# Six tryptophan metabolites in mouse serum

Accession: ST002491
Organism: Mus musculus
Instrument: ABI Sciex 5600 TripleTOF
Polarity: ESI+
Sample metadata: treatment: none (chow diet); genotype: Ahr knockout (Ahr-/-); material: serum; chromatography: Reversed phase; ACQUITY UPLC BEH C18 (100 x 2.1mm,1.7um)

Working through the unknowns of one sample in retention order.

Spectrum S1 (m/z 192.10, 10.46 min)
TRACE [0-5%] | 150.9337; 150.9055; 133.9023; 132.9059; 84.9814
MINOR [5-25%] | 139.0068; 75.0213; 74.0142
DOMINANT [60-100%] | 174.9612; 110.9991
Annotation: Likely inorganic or metal-containing ion. A better scan would help confirm this.

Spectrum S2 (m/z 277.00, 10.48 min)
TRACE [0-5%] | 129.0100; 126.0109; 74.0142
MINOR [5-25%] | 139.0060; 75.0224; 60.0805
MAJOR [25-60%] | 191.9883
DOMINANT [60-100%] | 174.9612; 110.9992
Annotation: Low-mass fragments fit 60.0805 C3H10N+.

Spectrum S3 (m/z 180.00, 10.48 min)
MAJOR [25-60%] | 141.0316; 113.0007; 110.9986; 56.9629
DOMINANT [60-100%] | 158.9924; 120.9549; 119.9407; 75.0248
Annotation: Likely inorganic or metal-containing ion. A better scan would help confirm this.

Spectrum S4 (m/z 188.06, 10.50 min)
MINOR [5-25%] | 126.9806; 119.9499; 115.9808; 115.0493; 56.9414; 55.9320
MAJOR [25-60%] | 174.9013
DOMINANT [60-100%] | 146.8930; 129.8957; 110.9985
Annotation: Likely inorganic or metal-containing ion. A better scan would help confirm this.

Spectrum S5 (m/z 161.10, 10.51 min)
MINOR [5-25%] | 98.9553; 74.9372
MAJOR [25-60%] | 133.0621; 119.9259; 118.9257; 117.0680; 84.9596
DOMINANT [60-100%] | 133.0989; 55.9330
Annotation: Likely inorganic or metal-containing ion. A better scan would help confirm this.

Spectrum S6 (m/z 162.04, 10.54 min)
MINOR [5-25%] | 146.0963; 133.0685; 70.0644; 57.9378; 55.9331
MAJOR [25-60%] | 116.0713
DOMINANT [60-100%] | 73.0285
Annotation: Low-mass fragments fit 73.0285 C3H5O2+.

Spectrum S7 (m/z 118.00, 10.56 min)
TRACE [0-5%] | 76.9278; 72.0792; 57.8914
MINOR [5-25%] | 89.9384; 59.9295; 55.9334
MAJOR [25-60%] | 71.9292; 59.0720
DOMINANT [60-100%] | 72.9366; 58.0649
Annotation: Likely inorganic or metal-containing ion.

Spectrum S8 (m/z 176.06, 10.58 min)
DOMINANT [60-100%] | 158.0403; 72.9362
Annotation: Likely inorganic or metal-containing ion. A better scan would help confirm this.

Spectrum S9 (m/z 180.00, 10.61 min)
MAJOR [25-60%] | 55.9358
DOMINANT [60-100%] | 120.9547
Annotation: Likely inorganic or metal-containing ion. A better scan would help confirm this.

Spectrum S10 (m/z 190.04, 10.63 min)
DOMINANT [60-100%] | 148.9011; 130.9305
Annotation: Likely inorganic or metal-containing ion. A better scan would help confirm this.

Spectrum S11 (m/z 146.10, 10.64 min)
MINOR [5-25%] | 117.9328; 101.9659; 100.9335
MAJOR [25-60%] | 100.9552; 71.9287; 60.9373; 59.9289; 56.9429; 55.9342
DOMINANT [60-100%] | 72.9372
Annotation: Likely inorganic or metal-containing ion. The spectrum may be mixed.

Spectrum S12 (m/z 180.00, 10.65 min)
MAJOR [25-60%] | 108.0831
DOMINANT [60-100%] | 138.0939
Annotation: Likely inorganic or metal-containing ion. A better scan would help confirm this.

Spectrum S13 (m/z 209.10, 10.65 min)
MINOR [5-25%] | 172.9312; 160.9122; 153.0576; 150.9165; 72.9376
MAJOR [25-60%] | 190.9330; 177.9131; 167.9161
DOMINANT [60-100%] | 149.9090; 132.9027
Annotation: Likely inorganic or metal-containing ion.

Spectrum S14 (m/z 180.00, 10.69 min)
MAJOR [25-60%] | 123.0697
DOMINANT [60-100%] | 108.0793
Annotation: Likely inorganic or metal-containing ion. A better scan would help confirm this.

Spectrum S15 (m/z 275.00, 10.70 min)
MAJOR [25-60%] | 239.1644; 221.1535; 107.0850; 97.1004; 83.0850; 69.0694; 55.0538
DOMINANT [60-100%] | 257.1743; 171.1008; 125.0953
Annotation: Low-mass fragments fit 55.0538 C4H7+.

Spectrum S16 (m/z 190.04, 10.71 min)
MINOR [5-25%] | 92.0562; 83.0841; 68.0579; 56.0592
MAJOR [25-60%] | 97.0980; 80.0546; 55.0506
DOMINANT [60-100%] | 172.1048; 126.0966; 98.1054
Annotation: Likely inorganic or metal-containing ion. A better scan would help confirm this.

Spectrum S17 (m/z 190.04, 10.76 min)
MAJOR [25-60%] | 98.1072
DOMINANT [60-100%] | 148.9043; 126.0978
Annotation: Likely inorganic or metal-containing ion. A better scan would help confirm this.

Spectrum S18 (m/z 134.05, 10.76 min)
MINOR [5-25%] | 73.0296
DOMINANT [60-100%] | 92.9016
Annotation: Likely inorganic or metal-containing ion. A better scan would help confirm this.

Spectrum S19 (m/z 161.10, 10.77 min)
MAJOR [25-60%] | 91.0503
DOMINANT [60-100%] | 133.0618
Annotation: Likely inorganic or metal-containing ion. A better scan would help confirm this.

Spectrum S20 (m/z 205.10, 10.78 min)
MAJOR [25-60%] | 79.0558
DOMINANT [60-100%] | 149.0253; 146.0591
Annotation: Likely inorganic or metal-containing ion. A better scan would help confirm this.

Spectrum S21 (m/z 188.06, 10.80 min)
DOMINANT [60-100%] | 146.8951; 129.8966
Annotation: Likely inorganic or metal-containing ion. A better scan would help confirm this.

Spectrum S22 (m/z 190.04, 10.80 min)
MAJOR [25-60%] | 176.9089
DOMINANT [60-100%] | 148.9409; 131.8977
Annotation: Likely inorganic or metal-containing ion. A better scan would help confirm this.

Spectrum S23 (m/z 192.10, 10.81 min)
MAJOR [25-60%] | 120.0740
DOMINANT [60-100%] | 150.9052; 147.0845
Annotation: Likely inorganic or metal-containing ion. A better scan would help confirm this.

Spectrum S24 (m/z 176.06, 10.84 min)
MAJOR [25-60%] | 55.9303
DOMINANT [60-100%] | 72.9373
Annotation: Likely inorganic or metal-containing ion. A better scan would help confirm this.

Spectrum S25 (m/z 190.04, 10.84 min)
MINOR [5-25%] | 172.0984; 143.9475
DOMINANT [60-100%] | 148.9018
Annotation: Likely inorganic or metal-containing ion. A better scan would help confirm this.

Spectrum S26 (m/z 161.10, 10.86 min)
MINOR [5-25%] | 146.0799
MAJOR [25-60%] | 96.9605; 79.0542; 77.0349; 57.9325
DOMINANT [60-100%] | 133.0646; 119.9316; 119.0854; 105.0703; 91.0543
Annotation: Likely inorganic or metal-containing ion. A better scan would help confirm this.

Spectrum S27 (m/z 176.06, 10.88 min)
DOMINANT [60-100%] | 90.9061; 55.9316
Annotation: Likely inorganic or metal-containing ion. A better scan would help confirm this.

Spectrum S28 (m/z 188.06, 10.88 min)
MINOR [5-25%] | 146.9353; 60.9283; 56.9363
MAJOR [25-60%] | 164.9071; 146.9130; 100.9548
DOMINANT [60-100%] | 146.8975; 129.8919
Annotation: Likely inorganic or metal-containing ion. A better scan would help confirm this.

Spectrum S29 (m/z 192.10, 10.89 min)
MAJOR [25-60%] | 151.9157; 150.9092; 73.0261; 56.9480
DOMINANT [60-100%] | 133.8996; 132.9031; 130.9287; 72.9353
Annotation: Likely inorganic or metal-containing ion.

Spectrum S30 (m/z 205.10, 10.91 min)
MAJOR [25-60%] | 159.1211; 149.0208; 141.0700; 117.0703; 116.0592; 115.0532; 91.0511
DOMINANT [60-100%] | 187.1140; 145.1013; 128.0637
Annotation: Likely inorganic or metal-containing ion. A better scan would help confirm this.

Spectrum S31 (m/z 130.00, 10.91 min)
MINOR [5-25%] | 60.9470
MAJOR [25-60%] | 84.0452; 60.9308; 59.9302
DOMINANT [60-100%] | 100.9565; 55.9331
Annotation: Likely inorganic or metal-containing ion.

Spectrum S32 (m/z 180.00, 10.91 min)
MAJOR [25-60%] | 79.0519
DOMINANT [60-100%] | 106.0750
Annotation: Likely inorganic or metal-containing ion. A better scan would help confirm this.

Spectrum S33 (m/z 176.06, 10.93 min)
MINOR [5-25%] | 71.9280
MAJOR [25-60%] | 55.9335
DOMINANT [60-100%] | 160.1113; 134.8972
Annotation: Likely inorganic or metal-containing ion. A better scan would help confirm this.

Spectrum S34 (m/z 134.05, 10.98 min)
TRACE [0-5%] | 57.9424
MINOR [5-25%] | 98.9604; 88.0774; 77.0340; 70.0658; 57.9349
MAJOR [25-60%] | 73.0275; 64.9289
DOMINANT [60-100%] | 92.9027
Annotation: Likely inorganic or metal-containing ion. A better scan would help confirm this.
